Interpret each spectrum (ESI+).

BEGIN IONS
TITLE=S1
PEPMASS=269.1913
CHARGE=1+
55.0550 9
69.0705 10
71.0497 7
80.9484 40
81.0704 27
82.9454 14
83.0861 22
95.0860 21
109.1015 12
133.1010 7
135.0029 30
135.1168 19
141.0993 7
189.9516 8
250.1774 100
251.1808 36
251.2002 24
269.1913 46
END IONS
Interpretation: Low-mass fragments fit 135.1168 C10H15+, 133.1010 C10H13+, 109.1015 C8H13+, 95.0860 C7H11+. No confident formula. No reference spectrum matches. RT 4.1 min.

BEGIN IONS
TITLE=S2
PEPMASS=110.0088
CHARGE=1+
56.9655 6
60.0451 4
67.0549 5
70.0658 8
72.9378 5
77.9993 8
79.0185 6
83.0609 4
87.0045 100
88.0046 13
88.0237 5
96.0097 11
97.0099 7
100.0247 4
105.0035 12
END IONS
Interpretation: Reads as magnesium adduct ion (MgC3H4NO2+). Confidence 0.94. RT 4.1 min.

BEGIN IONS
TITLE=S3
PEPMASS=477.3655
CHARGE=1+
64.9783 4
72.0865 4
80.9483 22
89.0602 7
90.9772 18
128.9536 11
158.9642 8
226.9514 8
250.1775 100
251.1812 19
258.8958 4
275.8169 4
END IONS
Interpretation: [2M+Na]+ of C13H25NO2; a weak lead is 13-aminotridec-8-enoic acid, NCCCCC=CCCCCCCC(=O)O or something close to it. Class: Fatty Acyls. This ion alone may not settle the call. Confidence 0.62. RT 4.2 min.
Fragment ions: 250.1775 C13H25NNaO2+

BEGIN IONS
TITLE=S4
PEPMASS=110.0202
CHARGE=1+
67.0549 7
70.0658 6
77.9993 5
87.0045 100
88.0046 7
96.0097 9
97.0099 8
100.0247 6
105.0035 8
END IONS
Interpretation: Reads as magnesium adduct ion (MgC2H4N3O+). Confidence 0.91. RT 4.2 min.

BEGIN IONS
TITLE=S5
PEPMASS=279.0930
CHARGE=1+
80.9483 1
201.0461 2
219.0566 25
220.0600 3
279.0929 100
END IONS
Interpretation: Best ion formula, uncertain: C18H16OP+. RT 4.2 min.

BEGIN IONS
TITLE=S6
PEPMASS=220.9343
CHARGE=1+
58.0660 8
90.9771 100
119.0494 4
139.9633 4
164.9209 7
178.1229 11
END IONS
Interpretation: Reads as inorganic or metal-containing ion. Confidence 0.80. RT 4.2 min.

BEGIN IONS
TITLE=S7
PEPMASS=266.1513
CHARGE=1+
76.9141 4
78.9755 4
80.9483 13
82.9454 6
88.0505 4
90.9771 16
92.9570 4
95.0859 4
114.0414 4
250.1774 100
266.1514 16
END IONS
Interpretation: Composition C13H25KNO2+; not identified further. This ion alone may not settle the call. Much of the strong signal is not assigned to this ion. RT 4.2 min.

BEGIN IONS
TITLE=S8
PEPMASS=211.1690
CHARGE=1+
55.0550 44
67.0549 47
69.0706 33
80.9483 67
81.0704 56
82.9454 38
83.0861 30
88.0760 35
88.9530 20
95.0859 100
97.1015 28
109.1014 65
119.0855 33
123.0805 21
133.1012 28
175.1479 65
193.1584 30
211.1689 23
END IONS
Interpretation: Probably FA 13:1;O, C13H24O3, as [M+H-H2O]+. Confidence 0.71. RT 4.2 min.
Fragment ions: 211.1689 C13H23O2+ (precursor); 193.1584 C13H21O+; 175.1479 C13H19+; 133.1012 C10H13+; 123.0805 C8H11O+; 109.1014 C8H13+; 97.1015 C7H13+; 95.0859 C7H11+; 83.0861 C6H11+; 81.0704 C6H9+; 69.0706 C5H9+; 67.0549 C5H7+; 55.0550 C4H7+

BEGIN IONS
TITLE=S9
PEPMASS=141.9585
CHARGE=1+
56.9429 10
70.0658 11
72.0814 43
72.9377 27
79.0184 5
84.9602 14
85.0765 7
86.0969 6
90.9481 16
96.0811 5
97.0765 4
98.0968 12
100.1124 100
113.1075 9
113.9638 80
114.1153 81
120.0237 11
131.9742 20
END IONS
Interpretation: Reads as inorganic or metal-containing ion. This scan alone may not settle the call. Confidence 0.78. RT 4.2 min.

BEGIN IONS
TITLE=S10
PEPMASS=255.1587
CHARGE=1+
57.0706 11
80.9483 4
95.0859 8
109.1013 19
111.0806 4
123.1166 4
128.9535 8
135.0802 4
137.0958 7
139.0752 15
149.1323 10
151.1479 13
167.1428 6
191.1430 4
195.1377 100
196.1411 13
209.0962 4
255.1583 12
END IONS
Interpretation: Ion C14H23O4+, likely [M+H]+ of C14H22O4; structure open. Confidence 0.89. RT 4.2 min.
Fragment ions: 255.1583 C14H23O4+ (precursor); 195.1377 C12H19O2+; 191.1430 C13H19O+; 167.1428 C11H19O+; 151.1479 C11H19+; 149.1323 C11H17+; 139.0752 C8H11O2+; 137.0958 C9H13O+; 135.0802 C9H11O+; 123.1166 C9H15+; 111.0806 C7H11O+; 109.1013 C8H13+; 95.0859 C7H11+; 57.0706 C4H9+

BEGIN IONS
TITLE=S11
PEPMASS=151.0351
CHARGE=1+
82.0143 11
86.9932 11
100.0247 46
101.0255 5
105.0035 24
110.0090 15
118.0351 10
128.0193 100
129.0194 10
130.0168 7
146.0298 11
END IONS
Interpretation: Reads as magnesium adduct ion (MgC5H7N2O2+). Confidence 0.79. RT 4.2 min.

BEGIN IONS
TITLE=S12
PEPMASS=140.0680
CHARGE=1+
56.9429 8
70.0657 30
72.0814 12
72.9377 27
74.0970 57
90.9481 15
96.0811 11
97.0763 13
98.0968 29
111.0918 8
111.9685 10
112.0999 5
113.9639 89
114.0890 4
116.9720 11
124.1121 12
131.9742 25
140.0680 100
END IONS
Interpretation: No confident formula. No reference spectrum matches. RT 4.2 min.

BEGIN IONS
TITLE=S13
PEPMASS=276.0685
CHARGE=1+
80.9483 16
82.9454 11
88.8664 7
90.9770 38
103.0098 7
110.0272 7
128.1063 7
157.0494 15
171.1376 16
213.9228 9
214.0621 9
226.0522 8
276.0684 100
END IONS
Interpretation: No confident formula. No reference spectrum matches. RT 4.2 min.

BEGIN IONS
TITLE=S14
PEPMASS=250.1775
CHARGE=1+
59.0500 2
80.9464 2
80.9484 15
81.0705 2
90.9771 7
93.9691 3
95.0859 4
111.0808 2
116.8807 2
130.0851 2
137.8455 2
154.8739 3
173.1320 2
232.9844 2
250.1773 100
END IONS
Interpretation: Composition C13H25NNaO2+; not identified further. This ion alone may not settle the call. RT 4.3 min.

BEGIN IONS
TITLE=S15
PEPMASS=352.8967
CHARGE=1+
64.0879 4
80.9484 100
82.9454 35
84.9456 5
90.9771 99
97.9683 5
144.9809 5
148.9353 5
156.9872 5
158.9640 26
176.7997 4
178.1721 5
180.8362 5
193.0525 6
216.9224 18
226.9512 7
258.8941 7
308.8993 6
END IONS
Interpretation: Reads as inorganic or metal-containing ion. Confidence 0.80. RT 4.3 min.

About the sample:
Organism or sample type: Homo sapiens
Mass spectrometer: Q Exactive
Run details: material: blood plasma
Dataset: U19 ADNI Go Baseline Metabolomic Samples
